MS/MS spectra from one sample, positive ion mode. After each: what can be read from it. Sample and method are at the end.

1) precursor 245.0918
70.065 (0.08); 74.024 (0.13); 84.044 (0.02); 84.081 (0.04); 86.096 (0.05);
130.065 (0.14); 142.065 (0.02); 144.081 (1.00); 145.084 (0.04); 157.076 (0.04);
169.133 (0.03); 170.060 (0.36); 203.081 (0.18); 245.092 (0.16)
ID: The ion is C13H13N2O3+. A better scan would help confirm this. Observed at 49 s.
Possible structures for C13H12N2O3 [M+H]+ (probability): 2-[2-(1H-indol-3-yl)-4-oxoazetidin-1-yl]acetic acid, O=C(O)CN1C(=O)CC1c1c[nH]c2ccccc12 0.11 | O=Cn1c2c(c3ccccc31)CC(C(=O)O)NC2 0.08 | something else 0.81
Assigned peaks: m/z 70.065 C4H8N+ | m/z 74.024 C2H4NO2+ | m/z 130.065 C9H8N+ | m/z 144.081 C10H10N+ | m/z 157.076 C10H9N2+ (C3H4O3 lost) | m/z 170.060 C11H8NO+ (C2H5NO2 lost) | m/z 203.081 C11H11N2O2+ (C2H2O lost) | m/z 245.092 precursor

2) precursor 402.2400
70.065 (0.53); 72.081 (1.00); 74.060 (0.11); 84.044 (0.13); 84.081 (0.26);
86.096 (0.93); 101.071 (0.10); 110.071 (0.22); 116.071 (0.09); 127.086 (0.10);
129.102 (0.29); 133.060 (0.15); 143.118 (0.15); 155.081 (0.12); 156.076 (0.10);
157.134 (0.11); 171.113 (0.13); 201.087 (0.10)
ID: Low-mass fragments fit 171.113 C8H15N2O2+, 157.134 C8H17N2O+, 156.076 C6H10N3O2+, 155.081 C7H11N2O2+, 127.086 C6H11N2O+, 116.071 C5H10NO2+, 110.071 C5H8N3+, 101.071 C4H9N2O+, 86.096 C5H12N+, 84.081 C5H10N+, 84.044 C4H6NO+, 74.060 C3H8NO+, 72.081 C4H10N+, 70.065 C4H8N+. Commonly read as 110.071 (histidine immonium), 86.096 (leucine or isoleucine immonium), 84.081 (lysine or pipecolate immonium), though other structures fit. Observed at 52 s.

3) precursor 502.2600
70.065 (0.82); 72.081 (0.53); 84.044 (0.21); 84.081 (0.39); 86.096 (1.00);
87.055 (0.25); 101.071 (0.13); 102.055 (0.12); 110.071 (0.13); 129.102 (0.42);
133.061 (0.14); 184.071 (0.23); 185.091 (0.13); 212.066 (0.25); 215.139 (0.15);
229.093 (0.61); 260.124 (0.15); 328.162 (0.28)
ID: Low-mass fragments fit 110.071 C5H8N3+, 102.055 C4H8NO2+, 101.071 C4H9N2O+, 87.055 C3H7N2O+, 86.096 C5H12N+, 84.081 C5H10N+, 84.044 C4H6NO+, 72.081 C4H10N+, 70.065 C4H8N+. Commonly read as 84.081 (lysine or pipecolate immonium), 84.044 (glutamate or glutamine fragment), 70.065 (proline immonium), though other structures fit. Observed at 52 s.

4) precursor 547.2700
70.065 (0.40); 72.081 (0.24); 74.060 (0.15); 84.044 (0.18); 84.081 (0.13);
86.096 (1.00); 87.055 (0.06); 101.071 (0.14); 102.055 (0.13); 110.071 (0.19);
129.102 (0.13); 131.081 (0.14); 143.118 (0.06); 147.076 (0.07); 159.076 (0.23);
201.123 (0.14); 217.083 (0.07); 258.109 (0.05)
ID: Low-mass fragments fit 159.076 C6H11N2O3+, 147.076 C5H11N2O3+, 131.081 C5H11N2O2+, 110.071 C5H8N3+, 102.055 C4H8NO2+, 101.071 C4H9N2O+, 87.055 C3H7N2O+, 86.096 C5H12N+, 84.081 C5H10N+, 84.044 C4H6NO+, 74.060 C3H8NO+, 72.081 C4H10N+, 70.065 C4H8N+. Commonly read as 110.071 (histidine immonium), 86.096 (leucine or isoleucine immonium), 84.044 (glutamate or glutamine fragment), though other structures fit. Observed at 56 s.

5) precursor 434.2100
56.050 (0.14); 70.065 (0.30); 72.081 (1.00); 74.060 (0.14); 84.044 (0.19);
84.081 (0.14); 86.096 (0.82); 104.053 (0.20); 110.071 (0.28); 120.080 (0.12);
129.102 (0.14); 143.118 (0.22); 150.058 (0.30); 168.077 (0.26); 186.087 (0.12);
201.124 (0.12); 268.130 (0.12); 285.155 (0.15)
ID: Candidate ion formulas, none certain: C22H32N3O4S+, score 0.76; C16H33N3NaO9+, score 0.24. The first would be C22H31N3O4S as [M+H]+. Under C22H32N3O4S+: fragments: 268.130 C12H18N3O4+, 201.124 C9H17N2O3+, 186.087 C7H12N3O3+, 168.077 C7H10N3O2+, 150.058 C5H12NO2S+, 143.118 C7H15N2O+, 120.080 C8H10N+, 110.071 C5H8N3+, 104.053 C4H10NS+, 86.096 C5H12N+, 84.081 C5H10N+, 84.044 C4H6NO+, 74.060 C3H8NO+, 72.081 C4H10N+, 70.065 C4H8N+, 56.050 C3H6N+. Observed at 54 s.

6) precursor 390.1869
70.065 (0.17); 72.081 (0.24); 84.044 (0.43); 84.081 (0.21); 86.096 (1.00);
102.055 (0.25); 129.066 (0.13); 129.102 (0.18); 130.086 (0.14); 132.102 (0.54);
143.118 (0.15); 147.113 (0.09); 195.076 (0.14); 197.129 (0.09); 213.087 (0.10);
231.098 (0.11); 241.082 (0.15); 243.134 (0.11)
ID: Tentatively Glu-Glu-Ile, CCC(C)C(NC(=O)C(CCC(=O)O)NC(=O)C(N)CCC(=O)O)C(=O)O or a related isomer (C16H27N3O8, [M+H]+). Class: Polypeptides. Observed at 55 s.
Possible structures for C16H27N3O8 [M+H]+ (probability): Glu-Glu-Ile, CCC(C)C(NC(=O)C(CCC(=O)O)NC(=O)C(N)CCC(=O)O)C(=O)O 0.12 | Glu-Glu-Leu, CC(C)CC(NC(=O)C(CCC(=O)O)NC(=O)C(N)CCC(=O)O)C(=O)O 0.08 | something else 0.80
Assigned peaks: m/z 70.065 C4H8N+ | m/z 72.081 C4H10N+ | m/z 84.044 C4H6NO+ | m/z 84.081 C5H10N+ | m/z 86.096 C5H12N+ | m/z 102.055 C4H8NO2+ | m/z 129.066 C5H9N2O2+ | m/z 130.086 C6H12NO2+ | m/z 132.102 C6H14NO2+ | m/z 143.118 C7H15N2O+ | m/z 147.113 C6H15N2O2+ | m/z 195.076 C9H11N2O3+ | m/z 197.129 C10H17N2O2+ | m/z 213.087 C9H13N2O4+ | m/z 231.098 C9H15N2O5+ | m/z 241.082 C10H13N2O5+ | m/z 243.134 C11H19N2O4+

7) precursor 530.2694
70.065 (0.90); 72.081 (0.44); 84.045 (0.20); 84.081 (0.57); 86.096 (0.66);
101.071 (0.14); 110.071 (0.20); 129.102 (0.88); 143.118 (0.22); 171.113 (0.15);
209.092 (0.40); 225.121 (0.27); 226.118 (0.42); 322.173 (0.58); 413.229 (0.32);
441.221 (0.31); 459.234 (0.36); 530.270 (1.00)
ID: Likely formula C23H37N7O6 ([M+Na]+, ion C23H37N7NaO6+). Observed at 56 s.
Possible structures for C23H37N7O6 [M+Na]+ (probability): CC(C)CC(NC(=O)C(C)N)C(=O)N1CCCC1C(=O)NC(Cc1c[nH]cn1)C(=O)NC(C)C(=O)O 0.07 | CCC(C)C(N)C(=O)NC(C)C(=O)N1CCCC1C(=O)NC(Cc1cnc[nH]1)C(=O)NC(C)C(=O)O (in silico) 0.04 | CCC(C)C(NC(=O)C1CCCN1C(=O)C(C)NC(=O)C(N)Cc1cnc[nH]1)C(=O)NC(C)C(=O)O (in silico) 0.03 | something else 0.86
Assigned peaks: m/z 70.065 C4H8N+ | m/z 72.081 C4H10N+ | m/z 84.045 C4H6NO+ | m/z 84.081 C5H10N+ | m/z 86.096 C5H12N+ | m/z 101.071 C4H9N2O+ | m/z 110.071 C5H8N3+ | m/z 143.118 C7H15N2O+ | m/z 171.113 C8H15N2O2+ | m/z 209.092 C10H13N2O3+ | m/z 225.121 C9H18N2NaO3+ | m/z 226.118 C10H16N3O3+ | m/z 441.221 C20H30N6NaO4+ (C3H7NO2 lost) | m/z 530.270 precursor

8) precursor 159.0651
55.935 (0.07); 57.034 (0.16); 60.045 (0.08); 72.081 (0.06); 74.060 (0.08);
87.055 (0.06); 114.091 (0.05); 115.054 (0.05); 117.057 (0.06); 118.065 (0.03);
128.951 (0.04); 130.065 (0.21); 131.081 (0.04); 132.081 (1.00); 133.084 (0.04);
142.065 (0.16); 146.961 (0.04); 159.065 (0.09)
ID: Ion formula probably C7H11O4+. A better scan would help confirm this. Observed at 50 s.

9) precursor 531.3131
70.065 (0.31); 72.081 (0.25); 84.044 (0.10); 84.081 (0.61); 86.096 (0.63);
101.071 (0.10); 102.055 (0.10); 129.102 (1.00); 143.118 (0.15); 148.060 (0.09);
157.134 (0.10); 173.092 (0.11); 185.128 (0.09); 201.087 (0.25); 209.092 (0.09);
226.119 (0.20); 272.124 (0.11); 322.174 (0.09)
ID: Likely formula C23H42N6O8 ([M+H]+, ion C23H43N6O8+). A better scan would help confirm this. Observed at 55 s.
Possible structures for C23H42N6O8 [M+H]+ (probability): CC(C)CC(NC(=O)CN)C(=O)NC(CC(=O)O)C(=O)NC(CCCCN)C(=O)NC(C(=O)O)C(C)C (in silico) 0.11 | something else 0.89
Assigned peaks: m/z 70.065 C4H8N+ | m/z 72.081 C4H10N+ | m/z 84.044 C4H6NO+ | m/z 84.081 C5H10N+ | m/z 86.096 C5H12N+ | m/z 101.071 C4H9N2O+ | m/z 102.055 C4H8NO2+ | m/z 143.118 C7H15N2O+ | m/z 148.060 C5H10NO4+ | m/z 157.134 C8H17N2O+ | m/z 173.092 C7H13N2O3+ | m/z 185.128 C9H17N2O2+ | m/z 209.092 C10H13N2O3+ | m/z 226.119 C10H16N3O3+ | m/z 272.124 C11H18N3O5+

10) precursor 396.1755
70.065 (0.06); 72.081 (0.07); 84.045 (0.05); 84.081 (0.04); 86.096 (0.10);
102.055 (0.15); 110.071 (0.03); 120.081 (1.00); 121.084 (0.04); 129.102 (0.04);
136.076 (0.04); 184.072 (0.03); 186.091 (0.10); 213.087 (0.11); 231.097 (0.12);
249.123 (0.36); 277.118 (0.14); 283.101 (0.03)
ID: Tentatively Phe-Glu-Thr, CC(O)C(NC(=O)C(CCC(=O)O)NC(=O)C(N)Cc1ccccc1)C(=O)O or a related isomer (C18H25N3O7, [M+H]+). Observed at 53 s.
Possible structures for C18H25N3O7 [M+H]+ (probability): Phe-Glu-Thr, CC(O)C(NC(=O)C(CCC(=O)O)NC(=O)C(N)Cc1ccccc1)C(=O)O 0.40 | Glu-Phe-Thr, CC(O)C(NC(=O)C(Cc1ccccc1)NC(=O)C(N)CCC(=O)O)C(=O)O 0.20 | something else 0.40
Assigned peaks: m/z 70.065 C4H8N+ | m/z 72.081 C4H10N+ | m/z 84.045 C4H6NO+ | m/z 84.081 C5H10N+ | m/z 86.096 C5H12N+ | m/z 102.055 C4H8NO2+ | m/z 120.081 C8H10N+ | m/z 136.076 C8H10NO+ | m/z 186.091 C12H12NO+ | m/z 213.087 C9H13N2O4+ | m/z 231.097 C9H15N2O5+ | m/z 249.123 C13H17N2O3+ | m/z 277.118 C14H17N2O4+

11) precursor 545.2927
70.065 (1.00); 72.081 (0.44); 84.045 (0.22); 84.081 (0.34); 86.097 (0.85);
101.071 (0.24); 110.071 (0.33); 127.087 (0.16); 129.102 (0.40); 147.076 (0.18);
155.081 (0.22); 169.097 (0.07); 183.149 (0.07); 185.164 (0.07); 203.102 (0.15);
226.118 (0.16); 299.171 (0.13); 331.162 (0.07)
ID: Likely formula C23H40N6O9 ([M+H]+, ion C23H41N6O9+). Class: Polypeptides. A better scan would help confirm this. Observed at 57 s.
Assigned peaks: m/z 70.065 C4H8N+ | m/z 72.081 C4H10N+ | m/z 84.045 C4H6NO+ | m/z 84.081 C5H10N+ | m/z 86.097 C5H12N+ | m/z 101.071 C4H9N2O+ | m/z 110.071 C5H8N3+ | m/z 127.087 C6H11N2O+ | m/z 147.076 C5H11N2O3+ | m/z 155.081 C7H11N2O2+ | m/z 169.097 C8H13N2O2+ | m/z 183.149 C10H19N2O+ | m/z 185.164 C10H21N2O+ | m/z 203.102 C8H15N2O4+ | m/z 226.118 C10H16N3O3+

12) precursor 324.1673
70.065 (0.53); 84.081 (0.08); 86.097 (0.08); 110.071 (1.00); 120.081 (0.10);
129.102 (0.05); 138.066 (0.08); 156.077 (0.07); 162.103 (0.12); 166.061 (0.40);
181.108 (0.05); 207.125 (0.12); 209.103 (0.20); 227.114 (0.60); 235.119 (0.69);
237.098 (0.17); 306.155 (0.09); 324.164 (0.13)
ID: Likely formula C14H21N5O4 ([M+H]+, ion C14H22N5O4+). Observed at 58 s.
Possible structures for C14H21N5O4 [M+H]+ (probability): CC(NC(=O)C(Cc1cnc[nH]1)NC(=O)C1CCCN1)C(=O)O 0.06 | CC(NC(=O)C1CCCN1C(=O)C(N)Cc1cnc[nH]1)C(=O)O 0.05 | something else 0.89
Assigned peaks: m/z 70.065 C4H8N+ | m/z 84.081 C5H10N+ | m/z 86.097 C5H12N+ | m/z 110.071 C5H8N3+ | m/z 120.081 C8H10N+ | m/z 138.066 C6H8N3O+ | m/z 156.077 C6H10N3O2+ | m/z 162.103 C9H12N3+ | m/z 166.061 C7H8N3O2+ | m/z 181.108 C8H13N4O+ | m/z 207.125 C10H15N4O+ | m/z 209.103 C9H13N4O2+ | m/z 227.114 C9H15N4O3+ (C5H7NO lost) | m/z 235.119 C11H15N4O2+ (C3H7NO2 lost) | m/z 237.098 C10H13N4O3+ (C4H9NO lost) | m/z 306.155 C14H20N5O3+ (H2O lost) | m/z 324.164 precursor

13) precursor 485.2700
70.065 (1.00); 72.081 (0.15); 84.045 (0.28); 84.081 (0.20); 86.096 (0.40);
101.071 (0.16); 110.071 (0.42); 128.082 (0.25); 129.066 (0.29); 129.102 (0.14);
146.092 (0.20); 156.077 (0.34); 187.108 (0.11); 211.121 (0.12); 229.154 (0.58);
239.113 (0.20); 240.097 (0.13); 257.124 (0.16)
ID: Likely formula C21H36N6O7 ([M+H]+, ion C21H37N6O7+). Observed at 52 s.
Assigned peaks: m/z 70.065 C4H8N+ | m/z 72.081 C4H10N+ | m/z 84.045 C4H6NO+ | m/z 84.081 C5H10N+ | m/z 86.096 C5H12N+ | m/z 101.071 C4H9N2O+ | m/z 110.071 C5H8N3+ | m/z 128.082 C5H10N3O+ | m/z 129.066 C5H9N2O2+ | m/z 146.092 C5H12N3O2+ | m/z 156.077 C6H10N3O2+ | m/z 187.108 C8H15N2O3+ | m/z 211.121 C11H17NO3+• | m/z 229.154 C11H21N2O3+ | m/z 240.097 C10H14N3O4+ | m/z 257.124 C10H17N4O4+

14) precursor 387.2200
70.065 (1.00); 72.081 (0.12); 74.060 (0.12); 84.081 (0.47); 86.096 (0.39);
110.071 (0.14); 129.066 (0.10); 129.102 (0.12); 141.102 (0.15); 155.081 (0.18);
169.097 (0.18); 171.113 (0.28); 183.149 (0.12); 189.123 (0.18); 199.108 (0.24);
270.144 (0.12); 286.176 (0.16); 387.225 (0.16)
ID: Low-mass fragments fit 171.113 C8H15N2O2+, 169.097 C8H13N2O2+, 155.081 C7H11N2O2+, 141.102 C7H13N2O+, 129.066 C5H9N2O2+, 110.071 C5H8N3+, 86.096 C5H12N+, 84.081 C5H10N+, 74.060 C3H8NO+, 72.081 C4H10N+, 70.065 C4H8N+. Commonly read as 86.096 (leucine or isoleucine immonium), 84.081 (lysine or pipecolate immonium), 70.065 (proline immonium), though other structures fit. Observed at 50 s.

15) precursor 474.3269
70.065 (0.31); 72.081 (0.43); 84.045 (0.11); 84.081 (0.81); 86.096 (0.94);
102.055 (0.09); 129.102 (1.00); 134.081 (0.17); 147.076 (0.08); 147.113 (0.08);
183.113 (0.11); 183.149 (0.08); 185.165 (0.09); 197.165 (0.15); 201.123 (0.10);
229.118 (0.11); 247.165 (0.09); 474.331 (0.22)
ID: Ion formula probably C22H44N5O6+. Observed at 53 s.
Assigned peaks: m/z 70.065 C4H8N+ | m/z 72.081 C4H10N+ | m/z 84.045 C4H6NO+ | m/z 84.081 C5H10N+ | m/z 86.096 C5H12N+ | m/z 102.055 C4H8NO2+ | m/z 134.081 C5H12NO3+ | m/z 147.076 C5H11N2O3+ | m/z 147.113 C6H15N2O2+ | m/z 183.113 C9H15N2O2+ | m/z 183.149 C10H19N2O+ | m/z 185.165 C10H21N2O+ | m/z 197.165 C11H21N2O+ | m/z 201.123 C9H17N2O3+ | m/z 229.118 C10H17N2O4+ | m/z 247.165 C11H23N2O4+ | m/z 474.331 precursor

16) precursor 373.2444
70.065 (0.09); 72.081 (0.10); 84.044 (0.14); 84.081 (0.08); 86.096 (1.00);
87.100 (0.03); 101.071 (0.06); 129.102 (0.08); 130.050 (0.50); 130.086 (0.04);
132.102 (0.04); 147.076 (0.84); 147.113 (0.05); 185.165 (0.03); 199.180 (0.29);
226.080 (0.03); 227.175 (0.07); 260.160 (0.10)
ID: Tentatively Ile-Ile-Gln, CCC(C)C(N)C(=O)NC(C(=O)NC(CCC(N)=O)C(=O)O)C(C)CC or a related isomer (C17H32N4O5, [M+H]+). Class: Polypeptides. Observed at 55 s.
Possible structures for C17H32N4O5 [M+H]+ (probability): Ile-Ile-Gln, CCC(C)C(N)C(=O)NC(C(=O)NC(CCC(N)=O)C(=O)O)C(C)CC 0.12 | Ile-Leu-Gln, CCC(C)C(N)C(=O)NC(CC(C)C)C(=O)NC(CCC(N)=O)C(=O)O 0.04 | Leu-Leu-Gln, CC(C)CC(N)C(=O)NC(CC(C)C)C(=O)NC(CCC(N)=O)C(=O)O 0.03 | something else 0.81
Assigned peaks: m/z 70.065 C4H8N+ | m/z 72.081 C4H10N+ | m/z 84.044 C4H6NO+ | m/z 84.081 C5H10N+ | m/z 86.096 C5H12N+ | m/z 101.071 C4H9N2O+ | m/z 130.050 C5H8NO3+ | m/z 132.102 C6H14NO2+ | m/z 147.076 C5H11N2O3+ | m/z 147.113 C6H15N2O2+ | m/z 199.180 C11H23N2O+ | m/z 227.175 C12H23N2O2+ | m/z 260.160 C11H22N3O4+

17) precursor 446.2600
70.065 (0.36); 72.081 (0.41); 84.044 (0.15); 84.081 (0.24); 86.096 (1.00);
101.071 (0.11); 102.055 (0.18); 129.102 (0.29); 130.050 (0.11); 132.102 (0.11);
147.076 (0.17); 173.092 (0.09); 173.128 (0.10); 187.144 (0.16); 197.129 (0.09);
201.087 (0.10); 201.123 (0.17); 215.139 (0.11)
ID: Likely formula C19H35N5O7 ([M+H]+, ion C19H36N5O7+). A better scan would help confirm this. Observed at 51 s.
Possible structures for C19H35N5O7 [M+H]+ (probability): CC(C)CC(NC(=O)C(CO)NC(=O)C(CCC(N)=O)NC(=O)C(N)C(C)C)C(=O)O (in silico) 0.09 | CCC(C)C(NC(=O)C(CO)NC(=O)C(CCC(N)=O)NC(=O)C(N)C(C)C)C(=O)O (in silico) 0.05 | something else 0.86
Assigned peaks: m/z 70.065 C4H8N+ | m/z 72.081 C4H10N+ | m/z 84.044 C4H6NO+ | m/z 84.081 C5H10N+ | m/z 86.096 C5H12N+ | m/z 101.071 C4H9N2O+ | m/z 102.055 C4H8NO2+ | m/z 130.050 C5H8NO3+ | m/z 132.102 C6H14NO2+ | m/z 147.076 C5H11N2O3+ | m/z 173.092 C7H13N2O3+ | m/z 173.128 C8H17N2O2+ | m/z 187.144 C9H19N2O2+ | m/z 197.129 C10H17N2O2+ | m/z 201.087 C8H13N2O4+ | m/z 201.123 C9H17N2O3+ | m/z 215.139 C10H19N2O3+

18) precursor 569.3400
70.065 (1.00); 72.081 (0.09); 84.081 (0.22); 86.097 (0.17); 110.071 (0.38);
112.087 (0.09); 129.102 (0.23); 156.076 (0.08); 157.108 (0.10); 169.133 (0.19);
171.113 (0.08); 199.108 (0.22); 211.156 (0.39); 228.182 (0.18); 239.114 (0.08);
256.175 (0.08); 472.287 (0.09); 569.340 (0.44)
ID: Likely formula C25H44N8O7 ([M+H]+, ion C25H45N8O7+). Observed at 55 s.
Assigned peaks: m/z 70.065 C4H8N+ | m/z 72.081 C4H10N+ | m/z 84.081 C5H10N+ | m/z 86.097 C5H12N+ | m/z 110.071 C5H8N3+ | m/z 112.087 C5H10N3+ | m/z 156.076 C6H10N3O2+ | m/z 157.108 C6H13N4O+ | m/z 169.133 C9H17N2O+ | m/z 171.113 C8H15N2O2+ | m/z 199.108 C9H15N2O3+ | m/z 228.182 C10H22N5O+ | m/z 239.114 C10H15N4O3+ | m/z 472.287 C20H38N7O6+ (C5H7NO lost) | m/z 569.340 precursor

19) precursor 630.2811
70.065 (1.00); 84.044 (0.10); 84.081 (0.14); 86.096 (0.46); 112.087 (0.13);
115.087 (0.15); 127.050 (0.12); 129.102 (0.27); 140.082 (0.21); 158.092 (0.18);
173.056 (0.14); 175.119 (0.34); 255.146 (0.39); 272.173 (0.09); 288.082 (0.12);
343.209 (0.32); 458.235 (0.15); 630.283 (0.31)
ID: Likely formula C24H39N9O11 ([M+H]+, ion C24H40N9O11+). Observed at 54 s.
Assigned peaks: m/z 70.065 C4H8N+ | m/z 84.044 C4H6NO+ | m/z 84.081 C5H10N+ | m/z 86.096 C5H12N+ | m/z 112.087 C5H10N3+ | m/z 115.087 C5H11N2O+ | m/z 127.050 C5H7N2O2+ | m/z 140.082 C6H10N3O+ | m/z 158.092 C6H12N3O2+ | m/z 173.056 C6H9N2O4+ | m/z 175.119 C6H15N4O2+ | m/z 255.146 C11H19N4O3+ | m/z 272.173 C11H22N5O3+ | m/z 630.283 precursor

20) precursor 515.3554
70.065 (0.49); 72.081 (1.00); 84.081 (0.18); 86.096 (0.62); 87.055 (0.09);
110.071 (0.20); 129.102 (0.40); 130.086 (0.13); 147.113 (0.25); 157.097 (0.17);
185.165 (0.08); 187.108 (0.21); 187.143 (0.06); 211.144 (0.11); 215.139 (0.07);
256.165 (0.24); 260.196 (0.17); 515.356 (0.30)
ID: Ion formula probably C24H47N6O6+. Class: Polypeptides. Observed at 57 s.
Assigned peaks: m/z 70.065 C4H8N+ | m/z 72.081 C4H10N+ | m/z 84.081 C5H10N+ | m/z 86.096 C5H12N+ | m/z 87.055 C3H7N2O+ | m/z 110.071 C5H8N3+ | m/z 130.086 C6H12NO2+ | m/z 147.113 C6H15N2O2+ | m/z 157.097 C7H13N2O2+ | m/z 185.165 C10H21N2O+ | m/z 187.108 C8H15N2O3+ | m/z 187.143 C9H19N2O2+ | m/z 211.144 C11H19N2O2+ | m/z 215.139 C10H19N2O3+ | m/z 256.165 C12H22N3O3+ | m/z 260.196 C12H26N3O3+ | m/z 515.356 precursor

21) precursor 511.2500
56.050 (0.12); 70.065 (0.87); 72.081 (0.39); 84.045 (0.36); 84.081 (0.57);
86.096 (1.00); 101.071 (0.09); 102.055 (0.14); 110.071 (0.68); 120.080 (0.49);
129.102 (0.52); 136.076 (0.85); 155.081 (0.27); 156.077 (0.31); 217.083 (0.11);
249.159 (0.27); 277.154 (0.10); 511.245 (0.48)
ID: Ion formula probably C22H35N6O8+. This ion alone may not settle the call. Observed at 53 s.
Assigned peaks: m/z 56.050 C3H6N+ | m/z 70.065 C4H8N+ | m/z 72.081 C4H10N+ | m/z 84.045 C4H6NO+ | m/z 84.081 C5H10N+ | m/z 86.096 C5H12N+ | m/z 101.071 C4H9N2O+ | m/z 102.055 C4H8NO2+ | m/z 110.071 C5H8N3+ | m/z 120.080 C8H10N+ | m/z 136.076 C8H10NO+ | m/z 155.081 C7H11N2O2+ | m/z 156.077 C6H10N3O2+ | m/z 249.159 C14H21N2O2+ | m/z 277.154 C15H21N2O3+ | m/z 511.245 precursor

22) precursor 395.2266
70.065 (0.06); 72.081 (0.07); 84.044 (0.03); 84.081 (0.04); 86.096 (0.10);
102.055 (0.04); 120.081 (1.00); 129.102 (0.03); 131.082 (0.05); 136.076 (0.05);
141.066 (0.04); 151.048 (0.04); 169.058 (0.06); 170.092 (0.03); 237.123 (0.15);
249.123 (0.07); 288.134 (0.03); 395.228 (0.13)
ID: Ion formula probably C17H32N4NaO5+. This spectrum alone may not be enough to confirm it. Observed at 57 s.
Assigned peaks: m/z 70.065 C4H8N+ | m/z 72.081 C4H10N+ | m/z 86.096 C5H12N+ | m/z 120.081 C8H10N+ | m/z 131.082 C5H11N2O2+ | m/z 136.076 C8H10NO+ | m/z 141.066 C6H9N2O2+ | m/z 151.048 C5H8N2NaO2+ | m/z 169.058 C5H10N2NaO3+ | m/z 237.123 C12H17N2O3+ | m/z 395.228 precursor

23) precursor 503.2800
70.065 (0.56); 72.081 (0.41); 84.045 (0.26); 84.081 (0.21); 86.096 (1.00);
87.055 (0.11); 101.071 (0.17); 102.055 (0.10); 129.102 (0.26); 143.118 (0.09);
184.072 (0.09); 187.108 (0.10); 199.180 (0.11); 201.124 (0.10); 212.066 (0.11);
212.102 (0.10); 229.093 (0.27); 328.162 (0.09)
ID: Ion formula probably C21H39N6O8+. This ion alone may not settle the call. Observed at 52 s.
Assigned peaks: m/z 70.065 C4H8N+ | m/z 72.081 C4H10N+ | m/z 84.045 C4H6NO+ | m/z 84.081 C5H10N+ | m/z 86.096 C5H12N+ | m/z 87.055 C3H7N2O+ | m/z 101.071 C4H9N2O+ | m/z 102.055 C4H8NO2+ | m/z 143.118 C7H15N2O+ | m/z 184.072 C7H10N3O3+ | m/z 187.108 C8H15N2O3+ | m/z 199.180 C11H23N2O+ | m/z 201.124 C9H17N2O3+ | m/z 212.066 C8H10N3O4+ | m/z 212.102 C9H14N3O3+ | m/z 229.093 C8H13N4O4+ | m/z 328.162 C13H22N5O5+

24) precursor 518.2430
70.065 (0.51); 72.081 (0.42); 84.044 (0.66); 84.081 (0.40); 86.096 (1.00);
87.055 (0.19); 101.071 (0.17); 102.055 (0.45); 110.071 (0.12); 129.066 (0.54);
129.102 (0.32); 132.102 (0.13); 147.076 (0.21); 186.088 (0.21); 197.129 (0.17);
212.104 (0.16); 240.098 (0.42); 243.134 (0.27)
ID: Likely formula C21H35N5O10 ([M+H]+, ion C21H36N5O10+). Observed at 57 s.
Assigned peaks: m/z 70.065 C4H8N+ | m/z 72.081 C4H10N+ | m/z 84.044 C4H6NO+ | m/z 84.081 C5H10N+ | m/z 86.096 C5H12N+ | m/z 87.055 C3H7N2O+ | m/z 101.071 C4H9N2O+ | m/z 102.055 C4H8NO2+ | m/z 110.071 C5H8N3+ | m/z 129.066 C5H9N2O2+ | m/z 132.102 C6H14NO2+ | m/z 147.076 C5H11N2O3+ | m/z 186.088 C7H12N3O3+ | m/z 197.129 C10H17N2O2+ | m/z 212.104 C9H14N3O3+ | m/z 240.098 C10H14N3O4+ | m/z 243.134 C11H19N2O4+

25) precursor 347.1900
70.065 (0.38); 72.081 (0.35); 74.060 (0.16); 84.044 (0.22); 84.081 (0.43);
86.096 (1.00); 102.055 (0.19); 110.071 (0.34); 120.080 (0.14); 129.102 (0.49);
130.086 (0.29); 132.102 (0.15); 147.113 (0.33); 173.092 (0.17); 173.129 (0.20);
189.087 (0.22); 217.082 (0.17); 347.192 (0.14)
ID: Likely formula C14H26N4O6 ([M+H]+, ion C14H27N4O6+). Observed at 53 s.
Assigned peaks: m/z 70.065 C4H8N+ | m/z 72.081 C4H10N+ | m/z 74.060 C3H8NO+ | m/z 84.044 C4H6NO+ | m/z 84.081 C5H10N+ | m/z 86.096 C5H12N+ | m/z 102.055 C4H8NO2+ | m/z 110.071 C5H8N3+ | m/z 120.080 C8H10N+ | m/z 130.086 C6H12NO2+ | m/z 132.102 C6H14NO2+ | m/z 147.113 C6H15N2O2+ | m/z 173.092 C7H13N2O3+ | m/z 173.129 C8H17N2O2+ | m/z 189.087 C7H13N2O4+ | m/z 217.082 C8H13N2O5+ | m/z 347.192 precursor

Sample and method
Organism or sample type: Mus musculus
MS platform: Q Exactive
Extract: methanol-water (1:1)
Material: duodenum
Method: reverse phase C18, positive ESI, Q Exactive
Dataset: ABX 3D Mouse Plates 1-16
